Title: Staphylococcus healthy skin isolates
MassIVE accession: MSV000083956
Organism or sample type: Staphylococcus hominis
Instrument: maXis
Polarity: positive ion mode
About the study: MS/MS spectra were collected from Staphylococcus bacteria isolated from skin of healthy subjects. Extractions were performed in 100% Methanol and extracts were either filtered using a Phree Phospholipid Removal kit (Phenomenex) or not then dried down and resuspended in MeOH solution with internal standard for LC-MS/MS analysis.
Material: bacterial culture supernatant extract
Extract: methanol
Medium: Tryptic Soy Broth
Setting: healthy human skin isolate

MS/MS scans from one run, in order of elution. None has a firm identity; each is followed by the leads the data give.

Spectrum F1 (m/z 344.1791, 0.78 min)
small peaks, ≤ 5 % | 102.0556 [C4H8NO2+] 106.0484 [C3H8NO3+] 117.0726 118.0876 [C5H12NO2+] 129.1034 [C6H13N2O+] 133.0612 [C4H9N2O3+] 200.1126 215.1356 227.0625 228.1097 231.1165 233.1118 [C9H17N2O5+] 244.1266 [C10H18N3O4+] 245.1099 247.1266 [C10H19N2O5+] 326.1625 328.1895
mid-size peaks, 5–20 % | 183.1093 185.1637 [C10H21N2O+] 187.1069 [C8H15N2O3+] 199.1038 201.1213 [C9H17N2O3+] 213.1564 230.1161
big peaks, > 20 % | 116.0704 [C5H10NO2+] 227.1008 [C10H15N2O4+] 229.1154 [C10H17N2O4+] 344.1788 [precursor]
-> Tentatively Val-Glu-Pro, CC(C)C(N)C(=O)NC(CCC(=O)O)C(=O)N1CCCC1C(=O)O or a related isomer (C15H25N3O6, [M+H]+). Class: Carboxylic acids and derivatives. (p = 0.58).
Possible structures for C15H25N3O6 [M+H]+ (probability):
Val-Glu-Pro, CC(C)C(N)C(=O)NC(CCC(=O)O)C(=O)N1CCCC1C(=O)O (0.58)
Glu-Val-Pro, CC(C)C(NC(=O)C(N)CCC(=O)O)C(=O)N1CCCC1C(=O)O (0.07)
not listed (0.35)

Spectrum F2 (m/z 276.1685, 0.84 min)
small peaks, ≤ 5 % | 101.0703 [C4H9N2O+] 102.0556 [C4H8NO2+] 164.0709 [C9H10NO2+] 166.0876 [C9H12NO2+] 189.1200 257.1598 259.0139 268.1454
mid-size peaks, 5–20 % | 86.1013 106.0561 107.0497 [C7H7O+] 110.0712 [C5H8N3+] 116.0669 129.1049 130.0433 132.1000 [C6H14NO2+] 156.0780 [C6H10N3O2+] 157.0705 157.0960 [C7H13N2O2+] 175.0807 197.1130 215.1368 231.1245 231.1451 258.1383 272.1494
big peaks, > 20 % | 259.1421 [C15H19N2O2+] 276.1681 [precursor]
-> Best ion formula, uncertain: C15H22N3O2+. A better scan would help confirm this. (p = 0.76)

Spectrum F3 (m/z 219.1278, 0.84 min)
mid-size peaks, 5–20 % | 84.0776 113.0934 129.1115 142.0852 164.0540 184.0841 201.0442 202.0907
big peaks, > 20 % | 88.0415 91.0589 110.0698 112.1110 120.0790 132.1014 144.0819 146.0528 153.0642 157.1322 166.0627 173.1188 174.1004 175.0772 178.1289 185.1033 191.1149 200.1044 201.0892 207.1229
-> Possibly a dimer of the ion at 110.0698. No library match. No formula scored well. Fragments with one fitting formula: 129.1115 C5H13N4+, 112.1110 C7H14N+.

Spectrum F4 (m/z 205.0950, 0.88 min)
small peaks, ≤ 5 % | 132.0786 144.0786 159.0907 [C10H11N2+ tryptophan immonium]
mid-size peaks, 5–20 % | 146.0584 [C9H8NO+] 170.0570 189.0729
big peaks, > 20 % | 188.0686 [C11H10NO2+] 205.0951 [precursor]
-> Likely Tryptophan, NC(Cc1c[nH]c2ccccc12)C(=O)O (C11H12N2O2, [M+H]+). Class: Indoles and derivatives. (p = 0.84).
Possible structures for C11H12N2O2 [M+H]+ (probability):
Tryptophan, NC(Cc1c[nH]c2ccccc12)C(=O)O (0.84)
not listed (0.16)

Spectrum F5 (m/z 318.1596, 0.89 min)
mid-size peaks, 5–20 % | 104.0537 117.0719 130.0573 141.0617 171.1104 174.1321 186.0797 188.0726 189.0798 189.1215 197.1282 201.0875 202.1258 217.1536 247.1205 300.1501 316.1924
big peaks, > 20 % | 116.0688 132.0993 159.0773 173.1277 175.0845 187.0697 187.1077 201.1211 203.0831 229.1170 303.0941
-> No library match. No formula scored well. Neutral losses: H2O to 300.1501. Fragments with one fitting formula: 116.0688 C5H10NO2+.

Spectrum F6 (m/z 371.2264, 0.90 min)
small peaks, ≤ 5 % | 84.0823 [C5H10N+] 102.0553 [C4H8NO2+] 110.0733 129.1002 [C6H13N2O+] 147.0833 147.1117 [C6H15N2O2+] 155.0840 [C12H11+] 169.1353 [C9H17N2O+] 171.1080 173.0868 175.1236 [C11H15N2+] 181.0965 [C9H13N2O2+] 197.0929 [C9H13N2O3+] 198.1319 199.1369 203.1042 205.0952 206.0964 215.1054 [C14H15O2+] 215.1388 [C10H19N2O3+] 227.1064 [C15H15O2+] 242.1527 [C16H20NO+] 268.1396 268.1645 [C13H22N3O3+] 351.1528
mid-size peaks, 5–20 % | 130.0865 [C6H12NO2+] 197.1264
big peaks, > 20 % | 371.2271 [precursor]
-> C17H31N4O5+; most likely C17H30N4O5 as [M+H]+. No structure assigned. A better scan would help confirm this. (p = 0.78).
Possible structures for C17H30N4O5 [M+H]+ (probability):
Pyroglutamylisoleucyllysine, CCC(C)C(NC(=O)C1CCC(=O)N1)C(=O)NC(CCCCN)C(=O)O (0.10)
PyroGlu-Leu-Lys, CC(C)CC(NC(=O)C1CCC(=O)N1)C(=O)NC(CCCCN)C(=O)O (0.09)
not listed (0.81)

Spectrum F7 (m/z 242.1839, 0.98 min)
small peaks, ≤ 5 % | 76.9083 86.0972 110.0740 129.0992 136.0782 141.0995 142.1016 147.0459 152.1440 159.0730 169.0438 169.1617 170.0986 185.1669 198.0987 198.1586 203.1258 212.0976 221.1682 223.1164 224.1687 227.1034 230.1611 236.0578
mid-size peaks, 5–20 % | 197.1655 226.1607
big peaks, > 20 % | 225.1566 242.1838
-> Ion formula C12H24N3O2+; adduct and structure open. A better scan would help confirm this.

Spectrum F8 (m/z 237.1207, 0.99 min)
small peaks, ≤ 5 % | 129.1012 [C6H13N2O+] 173.1247 175.1162 201.1070 219.1128 227.1121 228.1652
mid-size peaks, 5–20 % | 120.0807 [C8H10N+] 167.0861 191.1166 [C11H15N2O+] 192.0981
big peaks, > 20 % | 166.0851 [C9H12NO2+] 237.1206 [precursor]
-> C12H17N2O3+; most likely C12H16N2O3 as [M+H]+. No structure assigned. (p = 0.83).
Possible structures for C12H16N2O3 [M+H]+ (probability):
Ala-phe, CC(N)C(=O)NC(Cc1ccccc1)C(=O)O (0.16)
not listed (0.84)
